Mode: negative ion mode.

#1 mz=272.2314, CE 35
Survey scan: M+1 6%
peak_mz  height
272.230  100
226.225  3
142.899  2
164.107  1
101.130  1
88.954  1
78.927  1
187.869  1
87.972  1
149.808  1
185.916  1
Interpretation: Losses from the precursor: CH2O2 to 226.225. Composition C16H31O3-; not identified further. What was isolated is the M+1 isotope of that ion. Retention time: 10.4 min.

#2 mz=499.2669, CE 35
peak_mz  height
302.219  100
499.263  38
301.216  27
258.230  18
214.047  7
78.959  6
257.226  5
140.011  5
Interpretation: Composition C25H41NO7P-; not identified further. What was isolated is the M+1 isotope of that ion. Retention time: 10.5 min.

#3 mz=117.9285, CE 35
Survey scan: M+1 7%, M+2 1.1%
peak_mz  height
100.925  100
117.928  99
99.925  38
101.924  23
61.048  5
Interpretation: Reads as inorganic or metal-containing ion. A better scan would help confirm this. Confidence 0.78. Retention time: 10.5 min.

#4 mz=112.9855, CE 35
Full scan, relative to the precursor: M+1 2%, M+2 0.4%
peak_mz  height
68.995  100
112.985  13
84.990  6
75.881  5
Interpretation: Losses from the precursor: CO2 to 68.995. Fragment formulas: 84.990 CF3O-, 68.995 CF3-. [M-H]- of C2HF3O2; best candidate, uncertain: Trifluoroacetic acid, O=C(O)C(F)(F)F. Likely class: Carboxylic acids and derivatives. Confidence 0.51. Retention time: 10.5 min.
Structure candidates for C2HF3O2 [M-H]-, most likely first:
- Trifluoroacetic acid, O=C(O)C(F)(F)F: 0.51
- 2,2-difluoro-2-hydroxyacetyl fluoride, O=C(F)C(O)(F)F: 0.15
- difluoromethyl carbonofluoridate, O=C(F)OC(F)F: 0.04
- something else: 0.30

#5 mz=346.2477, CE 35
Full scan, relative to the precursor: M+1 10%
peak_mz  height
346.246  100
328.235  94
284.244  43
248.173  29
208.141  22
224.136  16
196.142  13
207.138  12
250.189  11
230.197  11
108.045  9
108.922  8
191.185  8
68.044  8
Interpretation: Losses from the precursor: H2O to 328.235. Tentative composition C22H33O3-. What was isolated is the M+1 isotope of that ion. Retention time: 10.6 min.

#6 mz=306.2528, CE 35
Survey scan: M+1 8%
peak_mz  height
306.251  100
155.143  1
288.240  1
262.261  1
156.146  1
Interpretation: Losses from the precursor: H2O to 288.240, CO2 to 262.261. Composition C20H33O2-; not identified further. What was isolated is the M+1 isotope of that ion. Retention time: 10.7 min.

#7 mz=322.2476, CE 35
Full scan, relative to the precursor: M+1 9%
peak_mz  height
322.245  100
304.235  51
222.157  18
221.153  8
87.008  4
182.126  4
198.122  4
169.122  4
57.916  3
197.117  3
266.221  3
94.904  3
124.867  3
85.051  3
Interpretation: Losses from the precursor: H2O to 304.235. Composition C20H33O3-; not identified further. What was isolated is the M+1 isotope of that ion. Retention time: 10.6 min.

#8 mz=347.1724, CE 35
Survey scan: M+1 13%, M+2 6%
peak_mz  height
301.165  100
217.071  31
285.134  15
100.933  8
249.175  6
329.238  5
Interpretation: Losses from the precursor: CH2O2 to 301.165. Tentative composition C16H27O8-. A better scan would help confirm this. Confidence 0.72. Retention time: 10.6 min.

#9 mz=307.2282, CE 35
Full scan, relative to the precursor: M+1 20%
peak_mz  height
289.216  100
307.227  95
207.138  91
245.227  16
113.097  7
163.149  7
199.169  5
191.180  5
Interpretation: Losses from the precursor: H2O to 289.216. Assigned ions: 289.216 C19H29O2-, 245.227 C18H29-, 207.138 C13H19O2-, 199.169 C12H23O2-, 163.149 C12H19-, 113.097 C7H13O-. A weak lead: FA 19:3;O, C19H32O3, [M-H]-. Confidence 0.51. Retention time: 10.4 min.

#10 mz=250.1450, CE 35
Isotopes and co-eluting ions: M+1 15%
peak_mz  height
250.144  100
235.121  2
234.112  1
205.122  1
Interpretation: Losses from the precursor: CH3NO to 205.122. Assigned ions: 234.112 C13H16NO3-, 205.122 C13H17O2-. [M-H]- of C14H21NO3; best candidate, uncertain: 2,6-Di-tert-butyl-4-nitrophenol, CC(C)(C)c1cc([N+](=O)[O-])cc(C(C)(C)C)c1O. Confidence 0.50. Retention time: 10.4 min.
Structure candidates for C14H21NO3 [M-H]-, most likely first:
- 2,6-Di-tert-butyl-4-nitrophenol, CC(C)(C)c1cc([N+](=O)[O-])cc(C(C)(C)C)c1O: 0.50
- 2,4-di-tert-butyl-6-nitrophenol, CC(C)(C)c1cc([N+](=O)[O-])c(O)c(C(C)(C)C)c1: 0.06
- something else: 0.44

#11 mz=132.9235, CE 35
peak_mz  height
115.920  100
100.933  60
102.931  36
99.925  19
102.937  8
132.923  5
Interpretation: Reads as inorganic or metal-containing ion. Confidence 0.80. Retention time: 10.7 min.

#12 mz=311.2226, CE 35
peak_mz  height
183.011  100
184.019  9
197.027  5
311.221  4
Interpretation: Composition C18H31O4-; not identified further. The spectrum may be mixed. Retention time: 10.5 min.

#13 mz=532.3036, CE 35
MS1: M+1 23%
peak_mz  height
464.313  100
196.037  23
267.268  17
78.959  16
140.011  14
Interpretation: A weak lead: LPE O-18:1, C23H48NO6P, [M-H+HCOONa]-. This ion alone may not settle the call. Confidence 0.57. Retention time: 10.7 min.

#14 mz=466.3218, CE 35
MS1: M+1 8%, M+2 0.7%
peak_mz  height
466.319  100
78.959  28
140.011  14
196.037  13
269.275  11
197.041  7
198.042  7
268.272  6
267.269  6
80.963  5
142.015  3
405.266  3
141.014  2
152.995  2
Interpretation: Probably LPE O-18:1, C23H48NO6P, as [M-H]-. What was isolated is the M+2 isotope of that ion. Confidence 0.76. Retention time: 10.7 min.

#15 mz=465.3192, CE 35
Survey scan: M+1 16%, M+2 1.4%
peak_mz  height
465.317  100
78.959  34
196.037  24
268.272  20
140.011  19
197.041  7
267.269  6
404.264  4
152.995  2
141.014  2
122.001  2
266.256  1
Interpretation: Composition C23H47NO6P-; not identified further. Likely class: Glycerophospholipids. What was isolated is the M+1 isotope of that ion. Confidence 0.97. Retention time: 10.6 min.

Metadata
Species: Homo sapiens
Instrument: Thermo Fusion Tribrid Orbitrap
Preparation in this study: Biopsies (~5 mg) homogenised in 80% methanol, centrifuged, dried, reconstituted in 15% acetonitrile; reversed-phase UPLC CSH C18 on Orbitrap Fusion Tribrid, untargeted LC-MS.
Sample: clinical group: ulcerative colitis; material: colon biopsy; treatment: before FMT-AID; sample source: Biopsy; chromatography: Reversed phase; ACQUITY UPLC CSH C18 (100 x 1 mm, 1.7 um)
Title: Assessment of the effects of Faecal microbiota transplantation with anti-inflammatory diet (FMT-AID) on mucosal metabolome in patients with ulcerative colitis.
